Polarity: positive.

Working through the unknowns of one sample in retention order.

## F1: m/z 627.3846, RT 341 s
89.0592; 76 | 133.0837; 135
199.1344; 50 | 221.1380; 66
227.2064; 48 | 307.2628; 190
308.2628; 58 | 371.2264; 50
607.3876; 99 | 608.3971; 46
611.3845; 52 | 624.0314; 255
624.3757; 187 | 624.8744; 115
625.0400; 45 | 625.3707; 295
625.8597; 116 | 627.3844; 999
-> Best ion formula, uncertain: C35H56NaO8+. A better scan would help confirm this.

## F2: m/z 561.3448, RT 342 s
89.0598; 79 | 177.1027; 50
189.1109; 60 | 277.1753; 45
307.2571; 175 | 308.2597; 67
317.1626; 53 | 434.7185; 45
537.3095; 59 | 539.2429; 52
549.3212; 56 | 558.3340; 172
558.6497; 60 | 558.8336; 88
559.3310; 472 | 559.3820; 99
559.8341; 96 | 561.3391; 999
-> Best ion formula, uncertain: C32H49O8+. A better scan would help confirm this.

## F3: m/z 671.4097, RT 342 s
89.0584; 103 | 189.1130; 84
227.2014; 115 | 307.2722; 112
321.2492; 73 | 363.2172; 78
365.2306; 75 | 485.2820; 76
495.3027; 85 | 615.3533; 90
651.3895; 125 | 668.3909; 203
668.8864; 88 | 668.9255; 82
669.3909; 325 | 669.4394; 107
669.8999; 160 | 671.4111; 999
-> Best ion formula, uncertain: C37H60NaO9+. A better scan would help confirm this.

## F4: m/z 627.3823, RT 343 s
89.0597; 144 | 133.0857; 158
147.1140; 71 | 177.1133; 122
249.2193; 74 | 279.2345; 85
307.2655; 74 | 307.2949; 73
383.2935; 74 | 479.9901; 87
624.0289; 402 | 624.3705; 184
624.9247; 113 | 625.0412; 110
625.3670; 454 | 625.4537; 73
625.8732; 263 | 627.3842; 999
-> By mass alone: 133.0857 C6H13O3+, 89.0597 C4H9O2+.

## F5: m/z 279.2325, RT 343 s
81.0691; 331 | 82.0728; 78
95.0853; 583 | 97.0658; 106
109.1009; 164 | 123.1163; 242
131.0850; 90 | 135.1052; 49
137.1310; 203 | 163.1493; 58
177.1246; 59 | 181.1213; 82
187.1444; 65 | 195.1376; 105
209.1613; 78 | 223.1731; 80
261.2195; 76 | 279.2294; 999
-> By mass alone: 123.1163 C9H15+, 95.0853 C7H11+, 81.0691 C6H9+. Ranked ion formulas (unconfirmed): C18H31O2+ 0.86.

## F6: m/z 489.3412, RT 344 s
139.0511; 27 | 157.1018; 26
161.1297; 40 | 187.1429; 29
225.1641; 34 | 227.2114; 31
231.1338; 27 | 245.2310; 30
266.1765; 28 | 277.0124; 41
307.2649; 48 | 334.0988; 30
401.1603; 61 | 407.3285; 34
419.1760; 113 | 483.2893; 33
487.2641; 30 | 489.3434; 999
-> Unassigned.

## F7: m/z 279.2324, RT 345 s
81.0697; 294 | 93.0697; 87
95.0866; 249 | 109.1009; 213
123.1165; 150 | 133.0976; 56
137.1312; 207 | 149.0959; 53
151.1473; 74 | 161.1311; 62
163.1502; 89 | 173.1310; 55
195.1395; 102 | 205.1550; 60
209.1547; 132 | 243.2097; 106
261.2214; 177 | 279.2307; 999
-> Neutral losses: H2O to 261.2214. By mass alone: 123.1165 C9H15+, 109.1009 C8H13+, 81.0697 C6H9+.

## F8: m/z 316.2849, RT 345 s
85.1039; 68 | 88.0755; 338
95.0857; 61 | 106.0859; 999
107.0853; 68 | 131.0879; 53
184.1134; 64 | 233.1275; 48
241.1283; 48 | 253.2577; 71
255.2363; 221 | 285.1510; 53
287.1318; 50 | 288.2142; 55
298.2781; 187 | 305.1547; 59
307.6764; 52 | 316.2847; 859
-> C18H38NO3+; most likely C18H37NO3 as [M+H]+. No structure assigned. A better scan would help confirm this.
Candidates for C18H37NO3 [M+H]+, with the chance of each: N,N-bis(2-hydroxyethyl)tetradecanamide, CCCCCCCCCCCCCC(=O)N(CCO)CCO 13% | none of these 87%

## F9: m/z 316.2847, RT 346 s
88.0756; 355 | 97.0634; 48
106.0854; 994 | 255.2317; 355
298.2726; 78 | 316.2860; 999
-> Ranked ion formulas (unconfirmed): C18H38NO3+ 0.91. The first would be C18H37NO3 as [M+H]+. If C18H38NO3+: fragments: 298.2726 C18H36NO2+, 255.2317 C16H31O2+, 106.0854 C4H12NO2+, 88.0756 C4H10NO+.

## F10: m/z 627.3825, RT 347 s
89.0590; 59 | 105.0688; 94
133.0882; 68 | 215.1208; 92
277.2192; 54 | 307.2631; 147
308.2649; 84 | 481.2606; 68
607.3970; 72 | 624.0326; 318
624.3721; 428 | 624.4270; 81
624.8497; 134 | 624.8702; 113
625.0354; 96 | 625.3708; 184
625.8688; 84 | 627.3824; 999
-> By mass alone: 89.0590 C4H9O2+.

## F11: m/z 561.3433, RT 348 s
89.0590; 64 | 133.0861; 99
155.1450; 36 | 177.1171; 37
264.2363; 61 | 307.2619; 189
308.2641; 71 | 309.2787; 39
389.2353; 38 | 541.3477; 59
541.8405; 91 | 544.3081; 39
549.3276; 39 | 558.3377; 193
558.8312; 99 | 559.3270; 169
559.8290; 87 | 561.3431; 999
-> Best ion formula, uncertain: C32H49O8+. A better scan would help confirm this.

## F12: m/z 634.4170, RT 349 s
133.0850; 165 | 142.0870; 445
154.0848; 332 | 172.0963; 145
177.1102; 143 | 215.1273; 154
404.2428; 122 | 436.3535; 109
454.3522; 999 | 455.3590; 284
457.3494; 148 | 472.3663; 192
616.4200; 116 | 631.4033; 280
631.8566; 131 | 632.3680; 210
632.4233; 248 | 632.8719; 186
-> Neutral losses: C6H12O6 to 454.3522.

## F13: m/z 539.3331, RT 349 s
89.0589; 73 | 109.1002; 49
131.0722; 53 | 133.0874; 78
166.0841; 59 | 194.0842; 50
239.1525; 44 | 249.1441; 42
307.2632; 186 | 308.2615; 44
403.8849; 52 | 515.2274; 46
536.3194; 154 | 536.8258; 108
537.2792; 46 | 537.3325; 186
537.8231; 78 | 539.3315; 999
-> Best ion formula, uncertain: C31H48NaO6+. A better scan would help confirm this.

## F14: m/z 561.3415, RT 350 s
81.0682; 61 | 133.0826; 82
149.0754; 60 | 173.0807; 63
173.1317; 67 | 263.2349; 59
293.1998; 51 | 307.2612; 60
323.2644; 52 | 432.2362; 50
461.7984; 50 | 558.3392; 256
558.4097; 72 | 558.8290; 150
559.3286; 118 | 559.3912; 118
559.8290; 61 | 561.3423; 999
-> Best ion formula, uncertain: C32H49O8+. A better scan would help confirm this.

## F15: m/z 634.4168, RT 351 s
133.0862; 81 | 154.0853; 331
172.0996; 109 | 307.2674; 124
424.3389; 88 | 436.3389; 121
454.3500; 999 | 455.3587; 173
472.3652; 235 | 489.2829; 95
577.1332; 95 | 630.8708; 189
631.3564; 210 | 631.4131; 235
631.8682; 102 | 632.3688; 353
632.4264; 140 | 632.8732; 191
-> Neutral losses: C6H10O5 to 472.3652. By mass alone: 133.0862 C6H13O3+.

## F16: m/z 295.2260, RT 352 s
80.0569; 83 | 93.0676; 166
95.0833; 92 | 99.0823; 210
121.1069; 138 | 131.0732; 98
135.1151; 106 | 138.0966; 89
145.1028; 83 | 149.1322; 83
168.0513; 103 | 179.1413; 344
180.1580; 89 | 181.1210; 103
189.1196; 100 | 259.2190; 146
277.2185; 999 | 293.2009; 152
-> Best ion formula, uncertain: C18H31O3+. Much of the strong signal is not assigned to this ion.

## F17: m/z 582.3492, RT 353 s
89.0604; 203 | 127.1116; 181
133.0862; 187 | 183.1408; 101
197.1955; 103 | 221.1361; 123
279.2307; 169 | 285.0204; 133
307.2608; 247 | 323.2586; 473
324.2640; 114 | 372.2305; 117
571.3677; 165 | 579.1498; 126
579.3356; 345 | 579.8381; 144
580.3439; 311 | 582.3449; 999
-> By mass alone: 133.0862 C6H13O3+, 127.1116 C8H15O+.

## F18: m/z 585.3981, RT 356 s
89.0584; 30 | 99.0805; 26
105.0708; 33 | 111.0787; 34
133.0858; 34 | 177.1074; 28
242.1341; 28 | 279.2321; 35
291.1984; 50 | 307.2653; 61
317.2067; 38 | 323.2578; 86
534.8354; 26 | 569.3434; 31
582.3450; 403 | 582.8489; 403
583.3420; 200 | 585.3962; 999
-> By mass alone: 133.0858 C6H13O3+, 99.0805 C6H11O+.

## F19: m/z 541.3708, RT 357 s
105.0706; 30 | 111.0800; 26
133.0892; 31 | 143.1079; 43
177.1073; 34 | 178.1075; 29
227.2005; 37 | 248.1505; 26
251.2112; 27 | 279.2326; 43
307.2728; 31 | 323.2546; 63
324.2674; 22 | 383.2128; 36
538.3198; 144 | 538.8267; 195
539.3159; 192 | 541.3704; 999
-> By mass alone: 111.0800 C7H11O+.

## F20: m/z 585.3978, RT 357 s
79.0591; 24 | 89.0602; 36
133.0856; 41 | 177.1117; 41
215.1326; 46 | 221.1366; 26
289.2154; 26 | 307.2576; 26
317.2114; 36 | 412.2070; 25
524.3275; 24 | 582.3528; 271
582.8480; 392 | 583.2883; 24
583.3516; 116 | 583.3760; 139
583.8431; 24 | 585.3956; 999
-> Best ion formula, uncertain: C30H58NaO9+. This spectrum alone may not be enough to confirm it.

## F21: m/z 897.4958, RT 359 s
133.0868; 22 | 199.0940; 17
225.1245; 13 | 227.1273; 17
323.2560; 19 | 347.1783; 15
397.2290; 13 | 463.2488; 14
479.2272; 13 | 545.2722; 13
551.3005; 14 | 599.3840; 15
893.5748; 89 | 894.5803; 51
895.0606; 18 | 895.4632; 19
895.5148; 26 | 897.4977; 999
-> Best ion formula, uncertain: C48H74NaO14+. A better scan would help confirm this.

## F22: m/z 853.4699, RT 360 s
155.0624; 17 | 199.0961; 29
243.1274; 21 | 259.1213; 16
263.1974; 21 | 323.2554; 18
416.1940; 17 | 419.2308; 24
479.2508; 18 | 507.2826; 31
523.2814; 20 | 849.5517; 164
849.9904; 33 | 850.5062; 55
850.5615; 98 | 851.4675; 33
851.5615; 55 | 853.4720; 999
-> Not annotated.

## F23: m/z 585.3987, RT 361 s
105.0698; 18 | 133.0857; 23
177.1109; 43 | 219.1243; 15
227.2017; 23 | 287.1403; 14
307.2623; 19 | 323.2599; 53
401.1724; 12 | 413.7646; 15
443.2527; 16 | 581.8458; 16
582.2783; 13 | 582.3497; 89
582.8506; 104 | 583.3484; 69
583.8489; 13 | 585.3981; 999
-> By mass alone: 133.0857 C6H13O3+, 105.0698 C8H9+.

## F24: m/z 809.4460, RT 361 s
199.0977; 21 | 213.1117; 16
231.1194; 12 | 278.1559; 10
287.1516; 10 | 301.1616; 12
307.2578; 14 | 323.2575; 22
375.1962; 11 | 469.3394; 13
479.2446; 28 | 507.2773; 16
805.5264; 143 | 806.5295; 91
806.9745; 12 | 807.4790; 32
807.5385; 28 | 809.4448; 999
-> No confident match or formula.

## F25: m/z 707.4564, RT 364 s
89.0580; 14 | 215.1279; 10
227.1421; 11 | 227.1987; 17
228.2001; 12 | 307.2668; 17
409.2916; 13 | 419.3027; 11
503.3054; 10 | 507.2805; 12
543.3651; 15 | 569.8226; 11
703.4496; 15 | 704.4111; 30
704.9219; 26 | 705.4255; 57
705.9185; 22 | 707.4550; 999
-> Best ion formula, uncertain: C34H68NaO13+. A better scan would help confirm this.
